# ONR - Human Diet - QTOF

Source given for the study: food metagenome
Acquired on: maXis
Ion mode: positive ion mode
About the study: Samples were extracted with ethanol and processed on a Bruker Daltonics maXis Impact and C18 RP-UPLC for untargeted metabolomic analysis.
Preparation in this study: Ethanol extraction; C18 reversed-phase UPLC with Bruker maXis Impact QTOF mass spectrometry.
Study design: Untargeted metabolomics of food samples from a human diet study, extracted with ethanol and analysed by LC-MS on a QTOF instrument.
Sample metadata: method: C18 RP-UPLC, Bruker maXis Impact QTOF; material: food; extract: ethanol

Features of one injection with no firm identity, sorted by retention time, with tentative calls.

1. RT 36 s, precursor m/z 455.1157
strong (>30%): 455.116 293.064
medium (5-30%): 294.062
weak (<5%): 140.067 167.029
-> Ion formula C18H24NaO12+; adduct and structure open. A better scan would help confirm this.

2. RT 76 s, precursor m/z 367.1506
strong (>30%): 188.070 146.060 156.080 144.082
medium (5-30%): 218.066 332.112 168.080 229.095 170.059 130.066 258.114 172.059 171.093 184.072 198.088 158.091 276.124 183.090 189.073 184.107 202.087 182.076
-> Losses from the precursor: H2O + NH3 to 332.112. Tentatively 1-beta-D-Glucopyranosyl-L-tryptophan, NC(Cc1cn(C2OC(CO)C(O)C(O)C2O)c2ccccc12)C(=O)O (C17H22N2O7, [M+H]+). Likely class: Nucleoside and nucleotide analogues. (p = 0.69).
Chance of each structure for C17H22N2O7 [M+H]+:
1-beta-D-Glucopyranosyl-L-tryptophan, NC(Cc1cn(C2OC(CO)C(O)C(O)C2O)c2ccccc12)C(=O)O, p=0.69
Tryptophan 2-C-mannoside, NC(Cc1c(C2OC(CO)C(O)C(O)C2O)[nH]c2ccccc12)C(=O)O, p=0.09
not listed, p=0.22

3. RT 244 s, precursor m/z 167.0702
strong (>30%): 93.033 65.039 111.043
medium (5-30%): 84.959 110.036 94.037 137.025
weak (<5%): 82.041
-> Likely 3-Ethoxy-4-hydroxybenzaldehyde, CCOc1cc(C=O)ccc1O (C9H10O3, [M+H]+). Likely class: Organooxygen compounds. (p = 0.80).
Chance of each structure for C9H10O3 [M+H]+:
3-Ethoxy-4-hydroxybenzaldehyde, CCOc1cc(C=O)ccc1O, p=0.80
not listed, p=0.20

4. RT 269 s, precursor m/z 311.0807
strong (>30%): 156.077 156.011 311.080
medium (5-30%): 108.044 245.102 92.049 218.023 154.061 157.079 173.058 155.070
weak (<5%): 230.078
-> Likely Sulfadimethoxine, COc1cc(NS(=O)(=O)c2ccc(N)cc2)nc(OC)n1 (C12H14N4O4S, [M+H]+). Likely class: Benzene and substituted derivatives. (p = 0.79).
Chance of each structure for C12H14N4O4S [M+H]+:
Sulfadimethoxine, COc1cc(NS(=O)(=O)c2ccc(N)cc2)nc(OC)n1, p=0.79
sulphamoprine, COc1cc(OC)nc(NS(=O)(=O)c2ccc(N)cc2)n1, p=0.09
Sulfadoxine, COc1ncnc(NS(=O)(=O)c2ccc(N)cc2)c1OC, p=0.05
not listed, p=0.07

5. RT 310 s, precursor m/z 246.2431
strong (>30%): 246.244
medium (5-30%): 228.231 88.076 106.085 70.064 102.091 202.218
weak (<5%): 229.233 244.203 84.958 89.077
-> C14H32NO2+; most likely C14H31NO2 as [M+H]+. No structure assigned. A better scan would help confirm this. (p = 0.84).
Chance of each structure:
2-[decyl(2-hydroxyethyl)amino]ethanol, CCCCCCCCCCN(CCO)CCO as [M+H]+, p=0.30
Myristic acid, CCCCCCCCCCCCCC(=O)O as [M+NH4]+, p=0.08
not listed, p=0.62

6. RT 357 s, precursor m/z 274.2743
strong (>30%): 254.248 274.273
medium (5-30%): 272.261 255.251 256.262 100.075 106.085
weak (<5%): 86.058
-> Ion formula C16H36NO2+; adduct and structure open. A better scan would help confirm this.

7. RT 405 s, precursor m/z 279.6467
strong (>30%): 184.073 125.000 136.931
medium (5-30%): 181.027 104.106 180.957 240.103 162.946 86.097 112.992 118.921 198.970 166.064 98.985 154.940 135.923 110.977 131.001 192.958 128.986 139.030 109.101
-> No confident formula. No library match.

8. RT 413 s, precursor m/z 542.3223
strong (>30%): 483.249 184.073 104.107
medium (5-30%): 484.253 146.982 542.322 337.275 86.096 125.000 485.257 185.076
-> Losses from the precursor: C3H9N to 483.249. Probably LPC 18:2, C26H50NO7P, as [M+Na]+. (p = 0.81)

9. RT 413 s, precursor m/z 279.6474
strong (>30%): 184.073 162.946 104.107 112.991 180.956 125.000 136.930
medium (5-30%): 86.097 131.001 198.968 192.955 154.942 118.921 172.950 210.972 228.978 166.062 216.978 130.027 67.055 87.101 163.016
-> Small ions: 67.055 C5H7+. No confident formula. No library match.

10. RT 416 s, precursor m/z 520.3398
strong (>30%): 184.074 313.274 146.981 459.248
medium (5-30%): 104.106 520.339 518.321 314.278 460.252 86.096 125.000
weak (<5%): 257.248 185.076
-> Tentatively the lipid LPC 18:2 (C26H50NO7P, [M+H]+). (p = 0.54)

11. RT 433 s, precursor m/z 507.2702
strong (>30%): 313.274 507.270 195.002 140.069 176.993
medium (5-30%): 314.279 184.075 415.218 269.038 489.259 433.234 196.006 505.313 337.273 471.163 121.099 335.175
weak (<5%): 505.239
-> Losses from the precursor: H2O to 489.259. Probably LPG 16:0, C22H45O9P, as [M+Na]+. (p = 0.81)

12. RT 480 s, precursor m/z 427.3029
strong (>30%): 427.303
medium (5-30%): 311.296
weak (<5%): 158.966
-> Ion formula C22H44NaO6+; adduct and structure open. Another ion of the same compound would help confirm this.

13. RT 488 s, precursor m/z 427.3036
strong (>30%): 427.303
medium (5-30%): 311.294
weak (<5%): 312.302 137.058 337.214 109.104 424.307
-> [M+Na]+ of C22H44O6; a weak lead is [3-(2,3-dihydroxypropoxy)-2-hydroxypropyl] hexadecanoate, CCCCCCCCCCCCCCCC(=O)OCC(O)COCC(O)CO or something close to it. Likely class: Glycerolipids. Another ion of the same compound would help confirm this. (p = 0.50)

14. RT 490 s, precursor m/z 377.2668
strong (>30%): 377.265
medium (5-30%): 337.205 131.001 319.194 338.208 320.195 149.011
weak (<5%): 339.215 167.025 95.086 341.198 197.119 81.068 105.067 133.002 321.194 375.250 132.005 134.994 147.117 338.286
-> Ion formula C21H38NaO4+; adduct and structure open. Another ion of the same compound would help confirm this.

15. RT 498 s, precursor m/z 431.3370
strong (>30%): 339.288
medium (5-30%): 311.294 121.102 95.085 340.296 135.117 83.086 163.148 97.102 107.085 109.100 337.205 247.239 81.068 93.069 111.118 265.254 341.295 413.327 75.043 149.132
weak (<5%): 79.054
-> [M+H]+ of C24H46O6; a weak lead is [2-(2,3-dihydroxypropoxy)-3-hydroxypropyl] octadec-9-enoate, CCCCCCCCC=CCCCCCCCC(=O)OCC(CO)OCC(O)CO or something close to it. Likely class: Glycerolipids. (p = 0.52).
Chance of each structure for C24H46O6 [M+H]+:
Diglyceryl monooleate, CCCCCCCCC=CCCCCCCCC(=O)OCC(O)COCC(O)CO, p=0.18
[2-(2,3-dihydroxypropoxy)-3-hydroxypropyl] octadec-9-enoate, CCCCCCCCC=CCCCCCCCC(=O)OCC(CO)OCC(O)CO, p=0.15
CCCCCCCCC=CCCCCCCCC(=O)OC(CO)COCC(O)CO, p=0.10
not listed, p=0.57
